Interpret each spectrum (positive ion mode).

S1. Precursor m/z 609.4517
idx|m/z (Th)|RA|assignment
1|79.054|56|C6H7+
2|81.070|79|C6H9+
3|91.054|51|C7H7+
4|93.070|63|C7H9+
5|95.085|53|C7H11+
6|105.070|49|C8H9+
7|119.085|41|C9H11+
8|219.174|100|C15H23O+
9|275.200|60|C18H27O2+
10|609.452|60|C39H61O5+ (precursor)
Tentative composition C39H61O5+. Elutes at 625 s.

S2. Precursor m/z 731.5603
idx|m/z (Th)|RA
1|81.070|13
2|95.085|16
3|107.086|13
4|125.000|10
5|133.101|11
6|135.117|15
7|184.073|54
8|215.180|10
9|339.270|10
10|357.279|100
Fragments with one fitting formula: 107.086 C8H11+, 95.085 C7H11+, 81.070 C6H9+. Tentative formulas, best first: C48H75O5+ 0.48; C40H81N2O5P2+ 0.08. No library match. Elutes at 622 s.

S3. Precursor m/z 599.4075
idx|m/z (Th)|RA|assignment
1|93.070|23|C7H9+
2|105.070|20|C8H9+
3|119.085|25|C9H11+
4|147.080|24|C10H11O+
5|157.101|20|C12H13+
6|165.091|62|C10H13O2+
7|203.143|20|C14H19O+
8|221.153|100|C14H21O2+
9|247.169|21|C16H23O2+
10|599.408|54|C40H55O4+ (precursor)
Tentative composition C40H55O4+. Elutes at 613 s.

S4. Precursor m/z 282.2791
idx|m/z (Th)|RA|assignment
1|81.070|26|C6H9+
2|83.086|51|C6H11+ (C12H25NO lost)
3|95.085|29|C7H11+ (C11H25NO lost)
4|97.101|37|C7H13+ (C11H23NO lost)
5|109.101|21|C8H13+ (C10H23NO lost)
6|111.117|21|C8H15+ (C10H21NO lost)
7|135.116|21|
8|247.242|28|C18H31+ (H2O + NH3 lost)
9|265.252|33|C18H33O+ (NH3 lost)
10|282.279|100|C18H36NO+ (precursor)
A weak lead: FA 18:1 amide, C18H35NO, [M+H]+. Elutes at 628 s.

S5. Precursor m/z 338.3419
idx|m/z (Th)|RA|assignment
1|71.086|12|C5H11+
2|74.097|22|C4H12N+
3|81.070|21|C6H9+
4|83.086|32|C6H11+
5|95.085|16|C7H11+
6|97.101|35|C7H13+
7|109.101|15|C8H13+
8|135.117|11|
9|303.304|12|C22H39+ (H2O + NH3 lost)
10|338.341|100|C22H44NO+ (precursor)
Ion C22H44NO+, likely [M+H]+ of C22H43NO; structure open. Class: Fatty Acyls. Elutes at 649 s.

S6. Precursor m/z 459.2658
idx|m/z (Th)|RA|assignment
1|117.070|2|
2|147.116|3|
3|165.091|4|
4|197.036|4|C9H10O3P+
5|263.046|7|C13H12O4P+ (C14H28 lost)
6|291.078|72|C15H16O4P+ (C12H24 lost)
7|347.140|40|C19H24O4P+ (C8H16 lost)
8|375.366|2|
9|403.203|100|C23H32O4P+ (C4H8 lost)
10|459.266|15|C27H40O4P+ (precursor)
Tentative composition C27H40O4P+. Elutes at 622 s.

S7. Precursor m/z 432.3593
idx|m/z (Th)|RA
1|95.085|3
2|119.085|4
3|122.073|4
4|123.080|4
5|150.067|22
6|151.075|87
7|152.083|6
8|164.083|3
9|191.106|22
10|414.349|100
Precursor loses H2O to 414.349. Tentative formulas, best first: C26H46N3O2+ 0.62. Top candidate: [M+H]+ of C26H45N3O2. If C26H46N3O2+: fragment formulas: 414.349 C26H44N3O+, 191.106 C12H15O2+, 151.075 C9H11O2+. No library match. Elutes at 618 s.

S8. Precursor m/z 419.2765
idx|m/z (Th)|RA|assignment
1|81.070|1|
2|95.049|11|C6H7O+
3|95.085|1|C7H11+
4|113.059|3|C6H9O2+
5|125.060|3|C7H9O2+
6|153.055|4|C8H9O3+
7|169.086|24|C9H13O3+
8|191.067|2|C9H12NaO3+
9|285.242|2|C17H33O3+ (C6H7NaO2 lost)
10|419.276|100|C23H40NaO5+ (precursor)
Tentative composition C23H40NaO5+. This ion alone may not settle the call. Elutes at 611 s.

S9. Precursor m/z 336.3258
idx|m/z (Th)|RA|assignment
1|72.081|15|C4H10N+
2|81.034|3|C5H5O+
3|81.070|4|C6H9+
4|83.086|3|C6H11+
5|95.085|4|C7H11+
6|97.101|3|C7H13+
7|98.060|17|C5H8NO+
8|140.107|3|C8H14NO+ (C14H28 lost)
9|280.264|2|C18H34NO+ (C4H8 lost)
10|336.326|100|C22H42NO+ (precursor)
Ion C22H42NO+, likely [M+H]+ of C22H41NO; structure open. This scan alone may not settle the call. Elutes at 670 s.

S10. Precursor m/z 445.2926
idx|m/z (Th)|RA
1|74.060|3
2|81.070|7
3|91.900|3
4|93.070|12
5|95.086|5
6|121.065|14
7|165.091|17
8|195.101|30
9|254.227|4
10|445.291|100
Fragments with one fitting formula: 121.065 C8H9O+, 95.086 C7H11+, 93.070 C7H9+, 81.070 C6H9+, 74.060 C3H8NO+. Tentative formulas, best first: C25H42NaO5+ 0.40. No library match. Elutes at 651 s.

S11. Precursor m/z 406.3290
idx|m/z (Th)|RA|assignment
1|81.070|3|
2|108.044|4|C6H6NO+
3|109.101|2|
4|110.060|3|
5|136.039|21|
6|154.049|2|
7|314.765|2|
8|342.316|2|
9|360.323|100|C22H43NNaO+ (CH2O2 lost)
10|365.179|3|
Tentative composition C23H45NNaO3+. This ion alone may not settle the call. Elutes at 601 s.

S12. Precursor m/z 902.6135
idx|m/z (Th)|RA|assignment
1|107.085|10|C8H11+
2|121.101|8|
3|133.101|9|
4|135.117|10|
5|215.179|12|C16H23+
6|236.092|11|C12H14NO4+
7|321.257|12|C24H33+
8|339.268|21|C24H35O+
9|357.279|9|C24H37O2+
10|492.310|100|C31H42NO4+
Tentative composition C55H84NO9+. Elutes at 660 s.

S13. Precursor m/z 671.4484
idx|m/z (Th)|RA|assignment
1|81.070|3|C6H9+
2|83.086|1|
3|95.086|2|C7H11+
4|109.101|1|
5|133.101|1|
6|137.059|2|C8H9O2+
7|335.182|34|C17H28NaO5+
8|337.274|2|C21H37O3+
9|391.208|13|C20H32NaO6+
10|671.448|100|C38H64NaO8+ (precursor)
Ion C38H64NaO8+, likely [M+Na]+ of C38H64O8; structure open. Elutes at 672 s.

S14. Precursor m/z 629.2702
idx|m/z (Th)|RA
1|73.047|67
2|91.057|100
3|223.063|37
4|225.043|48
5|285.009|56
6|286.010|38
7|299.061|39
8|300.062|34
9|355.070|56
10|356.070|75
Likely siloxane background ion. Elutes at 669 s.

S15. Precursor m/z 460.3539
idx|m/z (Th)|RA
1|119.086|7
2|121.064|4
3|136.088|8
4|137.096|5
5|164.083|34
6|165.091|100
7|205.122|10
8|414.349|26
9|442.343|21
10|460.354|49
Precursor loses H2O to 442.343, CH2O2 to 414.349. Tentative formulas, best first: C27H46N3O3+ 0.59; C25H51NO4P+ 0.38. Top candidate: [M+H]+ of C27H45N3O3. If C27H46N3O3+: fragments: 442.343 C27H44N3O2+, 414.349 C26H44N3O+, 205.122 C13H17O2+, 165.091 C10H13O2+, 137.096 C9H13O+, 121.064 C8H9O+, 119.086 C9H11+. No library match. Elutes at 613 s.

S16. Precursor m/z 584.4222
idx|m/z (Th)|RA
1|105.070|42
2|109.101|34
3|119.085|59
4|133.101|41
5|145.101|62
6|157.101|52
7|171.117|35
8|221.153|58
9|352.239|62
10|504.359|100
Fragments with one fitting formula: 171.117 C13H15+, 157.101 C12H13+, 145.101 C11H13+, 119.085 C9H11+, 109.101 C8H13+, 105.070 C8H9+. Tentative formulas, best first: C36H59NO3P+ 0.16. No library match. Elutes at 657 s.

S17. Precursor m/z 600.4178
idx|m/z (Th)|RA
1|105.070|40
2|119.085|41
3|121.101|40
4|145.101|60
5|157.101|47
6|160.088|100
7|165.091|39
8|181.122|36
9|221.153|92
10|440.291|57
Fragments with one fitting formula: 157.101 C12H13+, 145.101 C11H13+, 119.085 C9H11+, 105.070 C8H9+. Tentative formulas, best first: C36H59NO4P+ 0.19. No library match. Elutes at 649 s.

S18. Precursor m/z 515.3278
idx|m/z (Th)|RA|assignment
1|147.116|4|
2|157.005|2|
3|197.036|36|C9H10O3P+
4|215.046|12|C9H12O4P+
5|253.098|3|
6|291.078|68|C15H16O4P+
7|347.140|67|C19H24O4P+ (C12H24 lost)
8|403.203|100|C23H32O4P+ (C8H16 lost)
9|459.265|65|C27H40O4P+ (C4H8 lost)
10|515.325|19|C31H48O4P+ (precursor)
Ion C31H48O4P+, likely [M+H]+ of C31H47O4P; structure open. Elutes at 676 s.

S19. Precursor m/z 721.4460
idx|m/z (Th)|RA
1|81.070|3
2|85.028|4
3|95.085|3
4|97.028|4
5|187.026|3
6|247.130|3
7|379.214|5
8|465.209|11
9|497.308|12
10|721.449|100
Fragments with one fitting formula: 97.028 C5H5O2+, 95.085 C7H11+, 85.028 C4H5O2+, 81.070 C6H9+. No formula scored well. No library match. Elutes at 608 s.

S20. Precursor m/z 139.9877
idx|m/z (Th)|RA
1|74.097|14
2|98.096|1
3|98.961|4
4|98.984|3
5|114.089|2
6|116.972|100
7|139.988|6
Likely inorganic or metal-containing ion. This scan alone may not settle the call. Elutes at 665 s.

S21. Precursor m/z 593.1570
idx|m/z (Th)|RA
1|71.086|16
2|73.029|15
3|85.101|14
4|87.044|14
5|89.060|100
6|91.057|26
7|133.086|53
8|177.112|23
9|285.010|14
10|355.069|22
Likely siloxane background ion. This scan alone may not settle the call. Elutes at 671 s.

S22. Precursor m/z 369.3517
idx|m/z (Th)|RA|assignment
1|81.070|39|C6H9+
2|95.085|46|C7H11+
3|109.101|39|C8H13+
4|133.101|20|
5|135.117|37|
6|147.117|60|
7|161.132|46|C12H17+
8|167.055|49|
9|299.061|24|
10|369.351|100|C27H45+ (precursor)
Tentatively 5-beta-cholestan-3-beta,6-beta-diol, CC(C)CCCC(C)C1CCC2C3CC(O)C4CC(O)CCC4(C)C3CCC12C or a related isomer (C27H48O2, [M+H-2H2O]+). Class: Steroids and steroid derivatives. Elutes at 611 s.
Chance of each structure: Cholestan-3-One, CC(C)CCCC(C)C1CCC2C3CCC4CC(=O)CCC4(C)C3CCC12C as [M+H-H2O]+ 0.14; 5-beta-cholestan-3-beta,6-beta-diol, CC(C)CCCC(C)C1CCC2C3CC(O)C4CC(O)CCC4(C)C3CCC12C as [M+H-2H2O]+ 0.05; CC(C)CCCC(C)C1CCC2C3CCC4CC(O)CC(O)C4(C)C3CCC12C as [M+H-2H2O]+ 0.05; 5alpha-Hydroxycholesterol, CC(C)CCCC(C)C1CCC2C3CCC4(O)CC(O)CCC4(C)C3CCC12C as [M+H-2H2O]+ 0.03; 5beta-cholestane-3alpha,7alpha-diol, CC(C)CCCC(C)C1CCC2C3C(O)CC4CC(O)CCC4(C)C3CCC12C as [M+H-2H2O]+ 0.03; other 0.70

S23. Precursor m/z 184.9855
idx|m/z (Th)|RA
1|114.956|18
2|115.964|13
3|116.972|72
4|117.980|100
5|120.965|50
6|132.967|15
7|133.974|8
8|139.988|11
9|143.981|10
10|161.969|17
Likely inorganic or metal-containing ion. Elutes at 633 s.

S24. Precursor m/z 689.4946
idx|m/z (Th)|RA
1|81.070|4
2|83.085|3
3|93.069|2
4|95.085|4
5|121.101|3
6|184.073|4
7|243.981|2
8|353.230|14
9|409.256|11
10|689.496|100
Fragments with one fitting formula: 95.085 C7H11+, 93.069 C7H9+, 83.085 C6H11+, 81.070 C6H9+. No formula scored well. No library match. Elutes at 612 s.

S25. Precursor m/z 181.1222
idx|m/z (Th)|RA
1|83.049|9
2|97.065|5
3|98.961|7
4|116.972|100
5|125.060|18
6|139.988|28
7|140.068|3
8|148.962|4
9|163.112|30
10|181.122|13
Tentative composition C11H17O2+. The call may need more than this one scan. Much of the strong signal is not assigned to this ion. Elutes at 624 s.

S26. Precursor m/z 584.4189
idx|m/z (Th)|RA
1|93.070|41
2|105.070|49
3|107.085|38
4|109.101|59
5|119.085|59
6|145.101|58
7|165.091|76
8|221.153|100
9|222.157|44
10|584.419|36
Fragments with one fitting formula: 145.101 C11H13+, 119.085 C9H11+, 109.101 C8H13+, 107.085 C8H11+, 105.070 C8H9+, 93.070 C7H9+. No formula scored well. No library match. Elutes at 619 s.

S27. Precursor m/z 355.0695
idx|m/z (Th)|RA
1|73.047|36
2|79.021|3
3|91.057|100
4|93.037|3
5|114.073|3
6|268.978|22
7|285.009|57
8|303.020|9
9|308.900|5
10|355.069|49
Likely siloxane background ion. Elutes at 670 s.

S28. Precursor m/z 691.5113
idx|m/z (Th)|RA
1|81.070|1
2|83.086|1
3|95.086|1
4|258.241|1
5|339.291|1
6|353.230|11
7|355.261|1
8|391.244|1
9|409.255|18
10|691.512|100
Fragments with one fitting formula: 95.086 C7H11+, 83.086 C6H11+, 81.070 C6H9+. No formula scored well. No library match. Elutes at 668 s.

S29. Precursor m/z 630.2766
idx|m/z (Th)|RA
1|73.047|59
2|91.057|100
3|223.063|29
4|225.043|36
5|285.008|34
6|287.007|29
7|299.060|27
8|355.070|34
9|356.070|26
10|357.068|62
No formula scored well. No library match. Elutes at 670 s.

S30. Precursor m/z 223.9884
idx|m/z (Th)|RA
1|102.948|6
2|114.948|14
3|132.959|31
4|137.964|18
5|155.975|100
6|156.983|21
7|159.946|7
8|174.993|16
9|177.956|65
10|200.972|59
Likely inorganic or metal-containing ion. Elutes at 605 s.

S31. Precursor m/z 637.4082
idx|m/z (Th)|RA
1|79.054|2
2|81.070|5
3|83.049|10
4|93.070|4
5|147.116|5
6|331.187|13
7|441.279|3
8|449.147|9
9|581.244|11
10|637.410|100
Fragments with one fitting formula: 93.070 C7H9+, 83.049 C5H7O+, 81.070 C6H9+, 79.054 C6H7+. No formula scored well. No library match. Elutes at 643 s.

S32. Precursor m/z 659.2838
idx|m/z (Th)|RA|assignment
1|71.086|4|C5H11+
2|85.101|3|C6H13+
3|87.044|4|C4H7O2+
4|89.060|28|
5|133.086|14|
6|177.112|5|
7|537.225|4|
8|599.262|11|C35H36N4NaO4+ (C2H4O2 lost)
9|627.257|8|C36H36N4NaO5+ (CH4O lost)
10|659.283|100|C37H40N4NaO6+ (precursor)
Ion C37H40N4NaO6+, likely [M+Na]+ of C37H40N4O6; structure open. This ion alone may not settle the call. Elutes at 662 s.

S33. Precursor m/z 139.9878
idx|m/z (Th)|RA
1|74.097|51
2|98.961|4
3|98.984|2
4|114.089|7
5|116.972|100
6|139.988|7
Likely inorganic or metal-containing ion. Elutes at 606 s.

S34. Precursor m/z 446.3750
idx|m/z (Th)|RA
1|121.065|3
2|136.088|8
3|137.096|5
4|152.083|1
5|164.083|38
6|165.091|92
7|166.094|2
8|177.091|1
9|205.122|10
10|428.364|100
Precursor loses H2O to 428.364. Tentative formulas, best first: C27H48N3O2+ 0.63. Top candidate: [M+H]+ of C27H47N3O2. If C27H48N3O2+: fragment formulas: 428.364 C27H46N3O+, 205.122 C13H17O2+, 165.091 C10H13O2+, 137.096 C9H13O+. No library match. Elutes at 658 s.

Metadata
The study covers: Homo sapiens, Solanum lycopersicum
MS platform: Q Exactive
Run details: material: mixture of extracts; extract: 70/30 methanol/water, SPE; method: C18-RTshift chromatography, positive mode, Q Exactive; group: mixture percent fecal 1_fecal 2_tomato_serum: 25_0_75_0
Data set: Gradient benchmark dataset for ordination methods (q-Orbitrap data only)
